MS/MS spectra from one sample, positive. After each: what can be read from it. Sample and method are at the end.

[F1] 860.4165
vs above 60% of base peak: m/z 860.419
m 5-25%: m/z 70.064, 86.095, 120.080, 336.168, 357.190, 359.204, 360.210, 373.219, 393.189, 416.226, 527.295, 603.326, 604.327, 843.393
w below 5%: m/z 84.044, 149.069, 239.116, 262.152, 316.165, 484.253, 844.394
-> Low-mass fragments fit 120.080 C8H10N+. Commonly read as 120.080 (phenylalanine immonium), though other structures fit. Eluted at 524 s.

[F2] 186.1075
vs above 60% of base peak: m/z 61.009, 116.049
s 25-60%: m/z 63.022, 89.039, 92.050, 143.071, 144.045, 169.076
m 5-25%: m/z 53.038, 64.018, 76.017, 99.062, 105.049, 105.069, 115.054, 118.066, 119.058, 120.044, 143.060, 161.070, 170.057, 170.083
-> Unassigned. Eluted at 559 s.

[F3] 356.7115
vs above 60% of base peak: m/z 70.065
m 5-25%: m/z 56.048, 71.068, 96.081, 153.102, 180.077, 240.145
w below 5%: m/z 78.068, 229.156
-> Low-mass fragments fit 153.102 C8H13N2O+, 96.081 C6H10N+, 70.065 C4H8N+. Commonly read as 70.065 (proline immonium), though other structures fit. Eluted at 540 s.

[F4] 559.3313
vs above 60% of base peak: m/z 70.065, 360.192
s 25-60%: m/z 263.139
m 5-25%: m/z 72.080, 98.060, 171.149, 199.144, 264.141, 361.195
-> [M+H]+ of C29H43N5O6; probably CC(C)C(N)C(=O)NC(C(=O)N1CCCC1C(=O)N1CCCC1C(=O)NC(Cc1ccccc1)C(=O)O)C(C)C or a near isomer. Class: Polypeptides. The selected precursor is its M+1 isotope peak. Eluted at 534 s.

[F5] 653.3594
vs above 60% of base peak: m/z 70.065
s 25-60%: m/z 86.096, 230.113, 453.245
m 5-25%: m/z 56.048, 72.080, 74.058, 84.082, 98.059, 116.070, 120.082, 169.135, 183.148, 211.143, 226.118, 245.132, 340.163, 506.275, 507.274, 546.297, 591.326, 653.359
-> Best ion formula, uncertain: C29H49N8O9+. This spectrum alone may not be enough to confirm it. Eluted at 530 s.
Peak formulas, by exact mass: 70.065 C4H8N+ | 84.082 C5H10N+ | 86.096 C5H12N+ | 211.143 C9H17N5O+• | 226.118 C10H16N3O3+ | 453.245 C20H33N6O6+ | 591.326 C27H43N8O7+ | 653.359 C29H49N8O9+ (precursor)

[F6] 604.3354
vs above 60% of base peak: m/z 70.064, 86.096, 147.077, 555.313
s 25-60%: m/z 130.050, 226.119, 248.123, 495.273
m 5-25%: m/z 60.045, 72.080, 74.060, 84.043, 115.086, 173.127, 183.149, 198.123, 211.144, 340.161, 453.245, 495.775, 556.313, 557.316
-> Low-mass fragments fit 130.050 C5H8NO3+, 74.060 C3H8NO+, 72.080 C4H10N+, 60.045 C2H6NO+. Eluted at 521 s.

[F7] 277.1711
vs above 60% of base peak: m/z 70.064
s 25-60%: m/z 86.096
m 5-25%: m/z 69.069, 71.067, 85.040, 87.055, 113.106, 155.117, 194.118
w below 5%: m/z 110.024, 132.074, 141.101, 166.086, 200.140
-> Low-mass fragments fit 87.055 C3H7N2O+, 86.096 C5H12N+, 85.040 C3H5N2O+. Commonly read as 86.096 (leucine or isoleucine immonium), though other structures fit. Eluted at 518 s.

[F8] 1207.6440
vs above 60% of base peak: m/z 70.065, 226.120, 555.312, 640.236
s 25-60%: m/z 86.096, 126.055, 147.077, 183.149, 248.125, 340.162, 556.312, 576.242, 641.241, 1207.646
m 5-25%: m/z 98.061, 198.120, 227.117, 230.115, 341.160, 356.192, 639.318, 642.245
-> Low-mass fragments fit 126.055 C6H8NO2+, 98.061 C5H8NO+, 86.096 C5H12N+, 70.065 C4H8N+. Commonly read as 86.096 (leucine or isoleucine immonium), 70.065 (proline immonium), though other structures fit. Eluted at 526 s.

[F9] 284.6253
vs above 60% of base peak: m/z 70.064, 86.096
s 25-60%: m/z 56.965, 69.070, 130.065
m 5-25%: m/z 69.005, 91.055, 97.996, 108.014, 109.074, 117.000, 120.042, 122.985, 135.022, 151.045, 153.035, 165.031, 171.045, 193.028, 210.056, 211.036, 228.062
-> Low-mass fragments fit 69.070 C5H9+. Eluted at 558 s.

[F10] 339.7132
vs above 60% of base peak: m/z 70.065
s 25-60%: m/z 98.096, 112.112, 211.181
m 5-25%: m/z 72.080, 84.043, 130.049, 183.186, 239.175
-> Low-mass fragments fit 130.049 C5H8NO3+, 112.112 C7H14N+, 98.096 C6H12N+, 72.080 C4H10N+, 70.065 C4H8N+. Commonly read as 70.065 (proline immonium), though other structures fit. Eluted at 545 s.

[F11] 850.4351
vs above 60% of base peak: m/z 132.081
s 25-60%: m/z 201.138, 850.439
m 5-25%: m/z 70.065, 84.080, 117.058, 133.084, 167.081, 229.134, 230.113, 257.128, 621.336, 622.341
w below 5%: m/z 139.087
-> Low-mass fragments fit 132.081 C9H10N+, 84.080 C5H10N+, 70.065 C4H8N+. Commonly read as 70.065 (proline immonium), though other structures fit. Eluted at 547 s.

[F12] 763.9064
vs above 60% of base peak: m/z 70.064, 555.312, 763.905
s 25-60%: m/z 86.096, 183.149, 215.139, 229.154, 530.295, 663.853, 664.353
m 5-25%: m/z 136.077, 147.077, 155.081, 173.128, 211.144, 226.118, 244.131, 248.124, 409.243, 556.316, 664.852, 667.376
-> Low-mass fragments fit 155.081 C7H11N2O2+, 147.077 C5H11N2O3+, 86.096 C5H12N+. Commonly read as 86.096 (leucine or isoleucine immonium), though other structures fit. Eluted at 562 s.

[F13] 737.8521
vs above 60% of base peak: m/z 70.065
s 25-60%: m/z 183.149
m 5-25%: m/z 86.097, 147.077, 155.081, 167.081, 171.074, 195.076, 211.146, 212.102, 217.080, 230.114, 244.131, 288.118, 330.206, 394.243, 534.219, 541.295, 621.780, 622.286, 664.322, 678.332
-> Low-mass fragments fit 147.077 C5H11N2O3+, 86.097 C5H12N+, 70.065 C4H8N+. Commonly read as 70.065 (proline immonium), though other structures fit. Eluted at 562 s.

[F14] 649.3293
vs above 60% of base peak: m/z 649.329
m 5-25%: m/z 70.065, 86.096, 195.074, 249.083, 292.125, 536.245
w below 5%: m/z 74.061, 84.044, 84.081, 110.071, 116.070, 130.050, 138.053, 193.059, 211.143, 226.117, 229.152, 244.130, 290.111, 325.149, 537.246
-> [M+Na]+ of C32H46N6O7; a weak lead is Isoleucine, L-prolyl-phenylalanyl-prolylglycyl-prolyl-, CCC(C)C(NC(=O)C1CCCN1C(=O)CNC(=O)C1CCCN1C(=O)C(Cc1ccccc1)NC(=O)C1CCCN1)C(=O)O or something close to it. Class: Polypeptides. Another ion of the same compound would help confirm this. Eluted at 545 s.
Peak formulas, by exact mass: 70.065 C4H8N+ | 74.061 C3H8NO+ | 84.044 C4H6NO+ | 84.081 C5H10N+ | 86.096 C5H12N+ | 110.071 C5H8N3+ | 116.070 C5H10NO2+ | 130.050 C5H8NO3+ | 138.053 C5H9NNaO2+ | 193.059 C7H10N2NaO3+ | 195.074 C7H12N2NaO3+ | 211.143 C9H17N5O+• | 226.117 C8H17N3NaO3+ | 229.152 C9H22N2NaO3+ | 249.083 C7H13N4O6+ | 292.125 C9H18N5O6+ | 325.149 C12H22N4NaO5+ | 649.329 C32H46N6NaO7+ (precursor)

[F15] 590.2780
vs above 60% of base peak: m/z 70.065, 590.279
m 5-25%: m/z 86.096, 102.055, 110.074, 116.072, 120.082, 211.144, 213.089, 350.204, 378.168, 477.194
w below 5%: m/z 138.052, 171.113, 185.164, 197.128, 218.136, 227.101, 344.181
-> Ion C26H41N5NaO9+, likely [M+Na]+ of C26H41N5O9; structure open. Another ion of the same compound would help confirm this. Eluted at 527 s.
Peak formulas, by exact mass: 70.065 C4H8N+ | 86.096 C5H12N+ | 102.055 C4H8NO2+ | 120.082 C8H10N+ | 138.052 C5H9NNaO2+ | 171.113 C8H15N2O2+ | 197.128 C10H17N2O2+ | 211.144 C11H19N2O2+ | 213.089 C12H14NaO2+ | 227.101 C8H16N2NaO4+ | 344.181 C15H26N3O6+ | 378.168 C21H25NNaO4+ | 477.194 C20H30N4NaO8+ | 590.279 C26H41N5NaO9+ (precursor)

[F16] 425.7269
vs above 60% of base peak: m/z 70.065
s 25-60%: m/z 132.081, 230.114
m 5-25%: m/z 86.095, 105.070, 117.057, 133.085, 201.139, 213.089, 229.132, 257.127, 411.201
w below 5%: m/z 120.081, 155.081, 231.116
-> Low-mass fragments fit 132.081 C9H10N+, 105.070 C8H9+, 70.065 C4H8N+. Commonly read as 70.065 (proline immonium), though other structures fit. Eluted at 548 s.

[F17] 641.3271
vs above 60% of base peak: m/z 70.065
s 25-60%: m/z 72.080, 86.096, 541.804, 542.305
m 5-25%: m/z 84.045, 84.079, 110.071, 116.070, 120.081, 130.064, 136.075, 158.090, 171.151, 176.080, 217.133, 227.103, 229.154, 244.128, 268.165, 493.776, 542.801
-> Low-mass fragments fit 120.081 C8H10N+, 116.070 C5H10NO2+, 84.045 C4H6NO+, 70.065 C4H8N+. Commonly read as 84.045 (glutamate or glutamine fragment), 70.065 (proline immonium), though other structures fit. Eluted at 554 s.

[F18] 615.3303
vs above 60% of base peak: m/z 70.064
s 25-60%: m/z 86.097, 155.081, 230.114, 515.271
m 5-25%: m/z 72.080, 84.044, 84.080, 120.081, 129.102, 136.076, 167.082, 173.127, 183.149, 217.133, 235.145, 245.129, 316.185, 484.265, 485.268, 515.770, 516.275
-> Low-mass fragments fit 167.082 C8H11N2O2+, 155.081 C7H11N2O2+, 136.076 C8H10NO+, 120.081 C8H10N+, 86.097 C5H12N+, 84.080 C5H10N+. Commonly read as 136.076 (tyrosine immonium), 120.081 (phenylalanine immonium), 86.097 (leucine or isoleucine immonium), though other structures fit. Eluted at 531 s.

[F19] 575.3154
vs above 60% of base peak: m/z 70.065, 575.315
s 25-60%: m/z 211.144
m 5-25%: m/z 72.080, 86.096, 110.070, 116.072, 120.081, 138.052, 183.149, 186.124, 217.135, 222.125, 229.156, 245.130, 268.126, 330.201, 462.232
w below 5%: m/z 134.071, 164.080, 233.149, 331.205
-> [M+Na]+ of C26H44N6O7; a weak lead is CCC(C)C(NC(=O)C(N)CC(N)=O)C(=O)N1CCCC1C(=O)N1CCCC1C(=O)NC(CC(C)C)C(=O)O or something close to it. Class: Polypeptides. Another ion of the same compound would help confirm this. Eluted at 518 s.
Peak formulas, by exact mass: 70.065 C4H8N+ | 72.080 C4H10N+ | 86.096 C5H12N+ | 120.081 C8H10N+ | 134.071 C7H8N3+ | 138.052 C5H9NNaO2+ | 164.080 C6H11N3NaO+ | 183.149 C10H19N2O+ | 186.124 C8H16N3O2+ | 211.144 C11H19N2O2+ | 222.125 C14H17NNa+ | 268.126 C7H18N5O6+ | 462.232 C20H33N5NaO6+ | 575.315 C26H44N6NaO7+ (precursor)

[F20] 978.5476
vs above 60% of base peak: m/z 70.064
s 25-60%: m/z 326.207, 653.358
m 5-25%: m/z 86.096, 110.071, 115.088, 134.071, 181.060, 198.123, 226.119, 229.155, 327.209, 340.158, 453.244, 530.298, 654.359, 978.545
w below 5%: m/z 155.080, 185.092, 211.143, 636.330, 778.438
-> Low-mass fragments fit 134.071 C7H8N3+, 110.071 C5H8N3+, 86.096 C5H12N+. Commonly read as 86.096 (leucine or isoleucine immonium), though other structures fit. Eluted at 562 s.

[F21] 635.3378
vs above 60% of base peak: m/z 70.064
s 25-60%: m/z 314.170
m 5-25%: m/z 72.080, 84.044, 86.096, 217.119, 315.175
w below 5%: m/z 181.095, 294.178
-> Ion C30H47N6O9+, likely [M+H]+ of C30H46N6O9; structure open. Eluted at 506 s.
Chance of each structure for C30H46N6O9 [M+H]+: CC(C)CC(NC(=O)C1CCCN1C(=O)C1CCC(=O)N1)C(=O)N1CCCC1C(=O)N1CCCC1C(=O)NC(C(=O)O)C(C)O (in silico): 12% | other: 88%
Peak formulas, by exact mass: 70.064 C4H8N+ | 84.044 C4H6NO+ | 86.096 C5H12N+ | 294.178 C10H24N5O5+ | 314.170 C14H24N3O5+

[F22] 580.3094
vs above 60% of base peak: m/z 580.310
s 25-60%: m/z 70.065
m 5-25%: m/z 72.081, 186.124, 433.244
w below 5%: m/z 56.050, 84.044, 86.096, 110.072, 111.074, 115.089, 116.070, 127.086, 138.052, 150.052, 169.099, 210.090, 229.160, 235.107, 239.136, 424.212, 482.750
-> [M+Na]+ of C29H43N5O6; probably CC(C)C(N)C(=O)NC(C(=O)N1CCCC1C(=O)N1CCCC1C(=O)NC(Cc1ccccc1)C(=O)O)C(C)C or a near isomer. Class: Polypeptides. Another ion of the same compound would help confirm this. Eluted at 537 s.
Peak formulas, by exact mass: 56.050 C3H6N+ | 70.065 C4H8N+ | 72.081 C4H10N+ | 84.044 C4H6NO+ | 86.096 C5H12N+ | 110.072 C5H8N3+ | 116.070 C5H10NO2+ | 127.086 C6H11N2O+ | 150.052 C6H9NNaO2+ | 580.310 C29H43N5NaO6+ (precursor)

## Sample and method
Organism: Pseudomonas aeruginosa
Acquired on: timsTOF Pro
Study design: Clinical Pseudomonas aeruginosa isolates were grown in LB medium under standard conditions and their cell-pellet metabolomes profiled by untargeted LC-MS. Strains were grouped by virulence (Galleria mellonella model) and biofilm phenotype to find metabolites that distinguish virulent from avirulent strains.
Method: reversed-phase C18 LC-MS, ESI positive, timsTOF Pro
Strain: isolate MHH17546
Extract: methanol
Time: grown to OD600 about 2
Medium: LB medium
Material: bacterial cell pellet
Title: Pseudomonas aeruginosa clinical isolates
